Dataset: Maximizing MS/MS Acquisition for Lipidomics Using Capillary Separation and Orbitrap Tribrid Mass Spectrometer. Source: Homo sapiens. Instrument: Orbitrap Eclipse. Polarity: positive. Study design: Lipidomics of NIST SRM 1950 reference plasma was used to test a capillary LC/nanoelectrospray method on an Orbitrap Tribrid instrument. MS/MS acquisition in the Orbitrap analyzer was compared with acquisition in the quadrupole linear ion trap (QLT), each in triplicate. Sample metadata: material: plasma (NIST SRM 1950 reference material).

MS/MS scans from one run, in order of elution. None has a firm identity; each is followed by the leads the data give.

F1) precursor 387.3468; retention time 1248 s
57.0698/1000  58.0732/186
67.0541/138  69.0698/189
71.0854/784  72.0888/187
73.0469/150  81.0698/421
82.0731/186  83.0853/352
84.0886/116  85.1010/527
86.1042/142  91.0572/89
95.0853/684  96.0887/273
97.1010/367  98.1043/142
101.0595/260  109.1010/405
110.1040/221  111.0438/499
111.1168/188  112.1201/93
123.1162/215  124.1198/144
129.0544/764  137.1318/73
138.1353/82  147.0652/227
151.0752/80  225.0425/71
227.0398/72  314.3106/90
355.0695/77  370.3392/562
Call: Likely the lipid MG 20:0 (C23H46O4, [M+H]+).
Assigned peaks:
- 147.0652: C6H11O4+
- 137.1318: C10H17+
- 129.0544: C6H9O3+
- 123.1162: C9H15+
- 111.1168: C8H15+
- 111.0438: C6H7O2+
- 109.1010: C8H13+
- 101.0595: C5H9O2+
- 97.1010: C7H13+
- 95.0853: C7H11+
- 85.1010: C6H13+
- 83.0853: C6H11+
- 81.0698: C6H9+
- 71.0854: C5H11+
- 69.0698: C5H9+
- 67.0541: C5H7+
- 57.0698: C4H9+

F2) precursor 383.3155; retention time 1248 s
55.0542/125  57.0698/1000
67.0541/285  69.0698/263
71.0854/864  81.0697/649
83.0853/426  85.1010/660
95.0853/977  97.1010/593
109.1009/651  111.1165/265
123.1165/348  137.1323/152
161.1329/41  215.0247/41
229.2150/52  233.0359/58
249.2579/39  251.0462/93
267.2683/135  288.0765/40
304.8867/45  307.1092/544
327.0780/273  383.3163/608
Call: Ion C23H43O4+, likely [M+H-H2O]+ of C23H44O5; structure open. Class: Glycerolipids.
Assigned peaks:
- 383.3163: C23H43O4+ (precursor)
- 267.2683: C18H35O+
- 229.2150: C14H29O2+
- 161.1329: C12H17+
- 137.1323: C10H17+
- 123.1165: C9H15+
- 111.1165: C8H15+
- 109.1009: C8H13+
- 97.1010: C7H13+
- 95.0853: C7H11+
- 85.1010: C6H13+
- 83.0853: C6H11+
- 81.0697: C6H9+
- 71.0854: C5H11+
- 69.0698: C5H9+
- 67.0541: C5H7+
- 57.0698: C4H9+
- 55.0542: C4H7+

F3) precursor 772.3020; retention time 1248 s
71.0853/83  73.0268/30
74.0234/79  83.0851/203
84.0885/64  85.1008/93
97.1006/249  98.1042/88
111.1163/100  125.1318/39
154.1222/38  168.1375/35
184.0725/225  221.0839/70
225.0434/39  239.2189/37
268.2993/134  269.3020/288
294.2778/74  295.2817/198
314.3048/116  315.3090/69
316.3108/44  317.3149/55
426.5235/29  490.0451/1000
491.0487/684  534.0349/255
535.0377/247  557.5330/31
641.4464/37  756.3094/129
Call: By mass alone: 111.1163 C8H15+, 97.1006 C7H13+, 85.1008 C6H13+, 83.0851 C6H11+, 74.0234 C2H4NO2+, 71.0853 C5H11+. No formula scored well. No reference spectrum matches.

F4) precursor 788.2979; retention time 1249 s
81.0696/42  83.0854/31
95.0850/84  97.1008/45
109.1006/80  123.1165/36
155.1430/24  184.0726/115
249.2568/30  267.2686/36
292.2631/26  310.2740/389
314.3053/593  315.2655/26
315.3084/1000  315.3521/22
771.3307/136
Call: By mass alone: 109.1006 C8H13+, 95.0850 C7H11+. No formula scored well. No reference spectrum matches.

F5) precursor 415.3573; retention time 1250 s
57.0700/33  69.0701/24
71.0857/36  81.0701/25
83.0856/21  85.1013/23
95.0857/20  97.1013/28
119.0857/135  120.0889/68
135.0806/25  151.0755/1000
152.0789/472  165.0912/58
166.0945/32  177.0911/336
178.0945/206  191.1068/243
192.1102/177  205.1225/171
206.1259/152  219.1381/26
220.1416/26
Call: Best ion formula, uncertain: C28H47O2+.
Assigned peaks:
- 205.1225: C13H17O2+
- 191.1068: C12H15O2+
- 177.0911: C11H13O2+
- 165.0912: C10H13O2+
- 151.0755: C9H11O2+
- 119.0857: C9H11+
Ranked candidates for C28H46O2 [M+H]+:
- CC(C)=CCCC(C)CCCC(C)CCCC1(C)CCc2cc(O)c(C)c(C)c2O1 (0.28)
- CC(C)=CCCC(C)CCCC(C)CCCC1(C)CCc2c(C)c(O)cc(C)c2O1 (0.13)
- none of these (0.59)

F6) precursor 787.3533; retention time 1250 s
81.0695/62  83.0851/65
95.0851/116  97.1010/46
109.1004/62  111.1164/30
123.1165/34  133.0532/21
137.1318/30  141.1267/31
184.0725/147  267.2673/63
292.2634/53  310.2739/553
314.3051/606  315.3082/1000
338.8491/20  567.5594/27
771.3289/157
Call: By mass alone: 109.1004 C8H13+, 95.0851 C7H11+, 83.0851 C6H11+, 81.0695 C6H9+. No formula scored well. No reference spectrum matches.

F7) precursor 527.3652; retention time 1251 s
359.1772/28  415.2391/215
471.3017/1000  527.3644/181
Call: Ion C33H52O3P+, likely [M+H]+ of C33H51O3P; structure open. Class: Benzene and substituted derivatives.
Assigned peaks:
- 527.3644: C33H52O3P+ (precursor)
- 471.3017: C29H44O3P+
- 415.2391: C25H36O3P+
Ranked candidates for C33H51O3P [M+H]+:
- CC(C)(C)OP1Oc2c(cc(C(C)(C)C)cc2C(C)(C)C)Cc2cc(C(C)(C)C)cc(C(C)(C)C)c2O1 (0.12)
- CCCCOP1Oc2c(cc(C(C)(C)C)cc2C(C)(C)C)Cc2cc(C(C)(C)C)cc(C(C)(C)C)c2O1 (in silico) (0.10)
- CC(C)COP1Oc2c(cc(C(C)(C)C)cc2C(C)(C)C)Cc2cc(C(C)(C)C)cc(C(C)(C)C)c2O1 (0.07)
- CCC(C)OP1Oc2c(cc(C(C)(C)C)cc2C(C)(C)C)Cc2cc(C(C)(C)C)cc(C(C)(C)C)c2O1 (0.04)
- none of these (0.67)

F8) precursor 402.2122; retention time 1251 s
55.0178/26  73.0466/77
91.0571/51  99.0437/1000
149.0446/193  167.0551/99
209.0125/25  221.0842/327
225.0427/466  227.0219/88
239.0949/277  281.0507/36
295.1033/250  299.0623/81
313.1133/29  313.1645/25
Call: Reads as siloxane background ion.
